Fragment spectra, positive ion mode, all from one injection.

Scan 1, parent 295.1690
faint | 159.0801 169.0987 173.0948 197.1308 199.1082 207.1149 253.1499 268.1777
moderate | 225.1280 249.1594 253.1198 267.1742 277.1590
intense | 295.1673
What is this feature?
Composition C20H23O2+; not identified further. A better scan would help confirm this. (p = 0.92). tR 8.6 min.

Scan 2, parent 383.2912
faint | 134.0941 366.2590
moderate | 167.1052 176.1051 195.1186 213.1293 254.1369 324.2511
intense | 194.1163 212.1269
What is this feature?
Peaks explained: 324.2511 C19H34NO3+, 254.1369 C13H20NO4+, 212.1269 C11H18NO3+, 194.1163 C11H16NO2+, 176.1051 C11H14NO+, 167.1052 C10H15O2+. Ion formula probably C21H39N2O4+. (p = 0.78). tR 7.3 min.

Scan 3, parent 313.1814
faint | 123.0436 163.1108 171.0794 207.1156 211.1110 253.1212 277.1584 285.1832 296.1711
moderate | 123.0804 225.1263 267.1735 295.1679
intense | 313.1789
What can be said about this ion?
Assigned ions: 295.1679 C20H23O2+, 267.1735 C19H23O+, 225.1263 C16H17O+, 207.1156 C16H15+, 171.0794 C12H11O+, 123.0804 C8H11O+. Ion formula probably C20H25O3+. (p = 0.76). tR 8.6 min.

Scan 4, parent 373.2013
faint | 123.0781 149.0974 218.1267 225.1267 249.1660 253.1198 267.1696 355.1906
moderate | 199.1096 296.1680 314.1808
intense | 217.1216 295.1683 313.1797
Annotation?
Fragments: 355.1906 C22H27O4+, 313.1797 C20H25O3+, 295.1683 C20H23O2+, 217.1216 C14H17O2+, 199.1096 C14H15O+, 149.0974 C10H13O+. C22H29O5+; most likely C22H28O5 as [M+H]+. No structure assigned. (p = 0.83). tR 8.5 min.

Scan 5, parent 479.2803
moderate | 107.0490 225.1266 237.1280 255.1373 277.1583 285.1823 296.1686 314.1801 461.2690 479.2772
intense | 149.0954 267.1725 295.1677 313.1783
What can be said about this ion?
Peaks explained: 313.1783 C20H25O3+, 295.1677 C20H23O2+, 149.0954 C10H13O+. C30H39O5+; most likely C30H38O5 as [M+H]+. No structure assigned. Likely class: Prenol lipids. (p = 0.78). tR 8.7 min.

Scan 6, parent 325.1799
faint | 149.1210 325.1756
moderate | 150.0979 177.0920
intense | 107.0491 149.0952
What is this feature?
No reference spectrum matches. Formula candidates: C13H29N2O5S+ 0.11. tR 8.1 min.

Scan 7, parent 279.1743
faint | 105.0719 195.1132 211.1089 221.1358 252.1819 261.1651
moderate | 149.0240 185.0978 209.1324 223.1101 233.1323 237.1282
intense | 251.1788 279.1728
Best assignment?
Fragment formulas: 251.1788 C19H23+, 233.1323 C18H17+, 223.1101 C16H15O+. Ion formula probably C20H23O+. (p = 0.59). tR 8.2 min.

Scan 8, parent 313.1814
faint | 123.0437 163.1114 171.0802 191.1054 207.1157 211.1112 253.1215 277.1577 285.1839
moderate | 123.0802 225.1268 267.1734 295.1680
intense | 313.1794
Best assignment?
Fragments: 295.1680 C20H23O2+, 267.1734 C19H23O+, 225.1268 C16H17O+. Ion formula probably C20H25O3+. (p = 0.76). tR 8.7 min.

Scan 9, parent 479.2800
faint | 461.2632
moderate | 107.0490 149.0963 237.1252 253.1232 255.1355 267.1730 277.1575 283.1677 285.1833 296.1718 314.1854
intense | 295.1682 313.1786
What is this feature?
C30H39O5+; most likely C30H38O5 as [M+H]+. No structure assigned. Likely class: Prenol lipids. (p = 0.78). tR 8.5 min.

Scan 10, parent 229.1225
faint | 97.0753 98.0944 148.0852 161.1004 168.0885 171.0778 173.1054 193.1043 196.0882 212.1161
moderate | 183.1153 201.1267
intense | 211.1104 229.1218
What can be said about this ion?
Fragments: 211.1104 C15H15O+, 201.1267 C14H17O+, 183.1153 C14H15+. C15H17O2+; most likely C15H16O2 as [M+H]+. No structure assigned. (p = 0.83). tR 8.4 min.
Ranked candidates: Irofulven, CC1=C(CO)C2=C(C)C3(CC3)C(C)(O)C(=O)C2=C1 as [M+H-H2O]+ (0.10) | 1-(1-hydroxy-3,6,7-trimethylnaphthalen-2-yl)ethanone, CC(=O)c1c(C)cc2cc(C)c(C)cc2c1O as [M+H]+ (0.03) | CC1=CC(=CC#CCCO)C(=O)C(C)(O)C12CC2 as [M+H-H2O]+ (0.03) | other (0.84)

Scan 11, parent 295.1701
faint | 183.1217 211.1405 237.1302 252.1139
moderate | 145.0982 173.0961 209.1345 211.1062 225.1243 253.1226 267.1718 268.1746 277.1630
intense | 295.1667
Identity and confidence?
Peaks explained: 267.1718 C19H23O+, 253.1226 C17H17O2+, 225.1243 C16H17O+. Ion formula probably C20H23O2+. tR 8.5 min.

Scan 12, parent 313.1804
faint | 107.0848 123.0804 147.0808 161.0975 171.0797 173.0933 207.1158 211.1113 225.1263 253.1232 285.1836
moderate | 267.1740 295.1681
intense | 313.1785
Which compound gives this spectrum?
Main product ions: 295.1681 C20H23O2+, 285.1836 C19H25O2+, 267.1740 C19H23O+, 225.1263 C16H17O+. Ion formula probably C20H25O3+. (p = 0.74). tR 7.0 min.

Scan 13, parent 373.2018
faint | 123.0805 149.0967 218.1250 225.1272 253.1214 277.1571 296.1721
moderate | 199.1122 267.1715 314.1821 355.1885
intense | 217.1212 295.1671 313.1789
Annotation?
Fragment formulas: 313.1789 C20H25O3+, 295.1671 C20H23O2+, 217.1212 C14H17O2+. C22H29O5+; most likely C22H28O5 as [M+H]+. No structure assigned. (p = 0.83). tR 8.6 min.

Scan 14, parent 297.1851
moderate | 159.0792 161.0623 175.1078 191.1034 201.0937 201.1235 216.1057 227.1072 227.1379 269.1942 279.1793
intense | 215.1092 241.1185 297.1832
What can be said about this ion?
Fragments: 227.1072 C15H15O2+, 159.0792 C11H11O+. Ion formula probably C20H25O2+. Some main peaks are unassigned, so the spectrum may be mixed. tR 7.5 min.

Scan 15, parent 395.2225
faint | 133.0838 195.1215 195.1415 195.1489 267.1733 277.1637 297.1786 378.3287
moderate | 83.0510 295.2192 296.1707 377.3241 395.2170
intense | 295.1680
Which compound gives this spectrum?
Ion formula probably C25H31O4+. A better scan would help confirm this. (p = 0.71). tR 7.0 min.

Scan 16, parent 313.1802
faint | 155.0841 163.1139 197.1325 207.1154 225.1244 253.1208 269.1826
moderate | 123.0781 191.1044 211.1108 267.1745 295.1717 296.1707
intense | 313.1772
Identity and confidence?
Main product ions: 295.1717 C20H23O2+, 267.1745 C19H23O+. C20H25O3+; most likely C20H24O3 as [M+H]+. No structure assigned. (p = 0.77). tR 8.4 min.

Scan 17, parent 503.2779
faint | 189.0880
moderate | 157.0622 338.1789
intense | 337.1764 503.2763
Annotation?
Assigned ions: 189.0880 C10H14NaO2+, 157.0622 C9H10NaO+. C30H40NaO5+; most likely C30H40O5 as [M+Na]+. No structure assigned. Likely class: Prenol lipids. (p = 0.73). tR 8.2 min.

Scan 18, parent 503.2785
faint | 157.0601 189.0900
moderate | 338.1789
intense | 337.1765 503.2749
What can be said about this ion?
C30H40NaO5+; most likely C30H40O5 as [M+Na]+. No structure assigned. (p = 0.72). tR 8.4 min.

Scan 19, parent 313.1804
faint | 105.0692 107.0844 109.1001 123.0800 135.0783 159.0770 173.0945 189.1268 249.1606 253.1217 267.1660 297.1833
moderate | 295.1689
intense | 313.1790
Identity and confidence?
Peaks explained: 295.1689 C20H23O2+, 105.0692 C8H9+. Ion formula probably C20H25O3+. (p = 0.89). tR 7.5 min.
Ranked candidates for C20H24O3 [M+H]+: CC(=O)Oc1ccc2c(c1)C(O)CC1C2CCC2(C)C=CCC12 (0.14) | other (0.86)

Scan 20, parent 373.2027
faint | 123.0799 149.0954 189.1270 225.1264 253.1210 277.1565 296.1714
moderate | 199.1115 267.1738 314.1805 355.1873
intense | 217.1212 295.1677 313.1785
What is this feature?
C22H29O5+; most likely C22H28O5 as [M+H]+. No structure assigned. (p = 0.83). tR 8.6 min.

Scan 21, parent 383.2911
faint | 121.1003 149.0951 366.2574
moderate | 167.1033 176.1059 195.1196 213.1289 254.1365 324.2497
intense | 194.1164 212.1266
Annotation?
Assigned ions: 212.1266 C11H18NO3+, 194.1164 C11H16NO2+, 176.1059 C11H14NO+. Ion formula probably C21H39N2O4+. (p = 0.78). tR 7.3 min.

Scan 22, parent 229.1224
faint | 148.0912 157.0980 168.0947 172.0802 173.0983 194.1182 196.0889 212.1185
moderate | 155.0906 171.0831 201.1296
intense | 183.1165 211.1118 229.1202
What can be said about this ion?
Fragment formulas: 211.1118 C15H15O+, 183.1165 C14H15+. C15H17O2+; most likely C15H16O2 as [M+H]+. No structure assigned. (p = 0.76). tR 8.1 min.

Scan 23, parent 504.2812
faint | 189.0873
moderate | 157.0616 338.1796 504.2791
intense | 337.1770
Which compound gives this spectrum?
Ion formula probably C30H40NaO5+. The selected precursor is its M+1 isotope peak. (p = 0.76). tR 8.2 min.

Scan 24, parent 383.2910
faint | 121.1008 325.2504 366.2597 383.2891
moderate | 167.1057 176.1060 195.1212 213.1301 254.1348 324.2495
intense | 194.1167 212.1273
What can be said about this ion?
Peaks explained: 212.1273 C11H18NO3+, 194.1167 C11H16NO2+, 176.1060 C11H14NO+, 167.1057 C10H15O2+. Ion formula probably C21H39N2O4+. (p = 0.78). tR 7.4 min.

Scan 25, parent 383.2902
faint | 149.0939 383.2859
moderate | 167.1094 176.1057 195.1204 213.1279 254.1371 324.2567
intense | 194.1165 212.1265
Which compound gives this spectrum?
Peaks explained: 254.1371 C13H20NO4+, 212.1265 C11H18NO3+, 194.1165 C11H16NO2+, 176.1057 C11H14NO+, 149.0939 C10H13O+. Ion formula probably C21H39N2O4+. (p = 0.78). tR 7.4 min.

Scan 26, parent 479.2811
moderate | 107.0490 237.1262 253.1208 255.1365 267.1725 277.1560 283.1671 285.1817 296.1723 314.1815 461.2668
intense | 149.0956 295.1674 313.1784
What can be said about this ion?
C30H39O5+; most likely C30H38O5 as [M+H]+. No structure assigned. A better scan would help confirm this. (p = 0.73). tR 8.8 min.

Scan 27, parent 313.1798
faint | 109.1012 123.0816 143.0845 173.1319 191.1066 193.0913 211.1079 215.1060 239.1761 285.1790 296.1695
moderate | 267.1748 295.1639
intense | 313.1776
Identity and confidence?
Peaks explained: 267.1748 C19H23O+, 191.1066 C12H15O2+, 123.0816 C8H11O+, 109.1012 C8H13+. Composition C20H25O3+; not identified further. tR 7.4 min.

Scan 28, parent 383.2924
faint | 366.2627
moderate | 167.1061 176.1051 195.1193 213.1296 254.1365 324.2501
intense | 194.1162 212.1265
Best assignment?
Fragment formulas: 324.2501 C19H34NO3+, 254.1365 C13H20NO4+, 212.1265 C11H18NO3+, 194.1162 C11H16NO2+, 176.1051 C11H14NO+, 167.1061 C10H15O2+. Ion formula probably C21H39N2O4+. (p = 0.78). tR 7.4 min.

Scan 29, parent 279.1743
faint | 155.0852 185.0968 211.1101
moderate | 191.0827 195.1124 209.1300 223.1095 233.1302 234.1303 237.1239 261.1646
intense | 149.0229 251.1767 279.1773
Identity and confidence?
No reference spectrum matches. Formula candidates: C12H27N2O3S+ 0.10. Precursor loses H2O to 261.1646, CO to 251.1767, C2H6O to 233.1302, C4H8 to 223.1095. tR 8.0 min.

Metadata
Sample origin: Euphorbia peplus
Instrument: Maxis II q-TOF
Preparation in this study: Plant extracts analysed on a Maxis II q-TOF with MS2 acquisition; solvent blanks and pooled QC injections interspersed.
Dataset: Various plant parts
